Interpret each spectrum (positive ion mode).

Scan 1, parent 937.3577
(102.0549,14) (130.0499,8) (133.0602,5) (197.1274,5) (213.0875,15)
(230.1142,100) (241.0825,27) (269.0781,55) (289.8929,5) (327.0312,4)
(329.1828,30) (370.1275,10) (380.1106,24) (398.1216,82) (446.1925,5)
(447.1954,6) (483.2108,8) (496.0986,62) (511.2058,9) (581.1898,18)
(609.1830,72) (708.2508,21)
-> Fragments with one fitting formula: 130.0499 C5H8NO3+, 102.0549 C4H8NO2+. Eluted at 3.5 min.

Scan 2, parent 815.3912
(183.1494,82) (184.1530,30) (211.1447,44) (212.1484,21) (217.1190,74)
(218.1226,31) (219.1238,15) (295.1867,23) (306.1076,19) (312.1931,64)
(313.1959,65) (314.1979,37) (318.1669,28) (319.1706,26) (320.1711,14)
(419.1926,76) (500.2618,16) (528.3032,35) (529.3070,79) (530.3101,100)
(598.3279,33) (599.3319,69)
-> Best ion formula, uncertain: C36H56N8NaO12+. This ion alone may not settle the call. Eluted at 3.6 min.
Peaks:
m/z 183.1494 C10H19N2O+
m/z 314.1979 C17H24N5O+
m/z 319.1706 C9H24N6NaO5+

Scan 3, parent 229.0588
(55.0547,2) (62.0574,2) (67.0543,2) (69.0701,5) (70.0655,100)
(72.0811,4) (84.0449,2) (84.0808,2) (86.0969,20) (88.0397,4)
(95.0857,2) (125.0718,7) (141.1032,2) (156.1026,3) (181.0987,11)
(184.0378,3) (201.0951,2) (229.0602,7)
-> Fragments with one fitting formula: 70.0655 C4H8N+. Commonly read as 70.0655 (proline immonium), though other structures fit. Ranked ion formulas (unconfirmed): C5H14N2O6P+, score 0.13. Eluted at 3.5 min.

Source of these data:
Species: Escherichia coli
Acquired on: Orbitrap ID-X
Run details: method: Orbitrap ID-X LC-MS/MS; medium: LB; extract: methanol pellet extraction
Study: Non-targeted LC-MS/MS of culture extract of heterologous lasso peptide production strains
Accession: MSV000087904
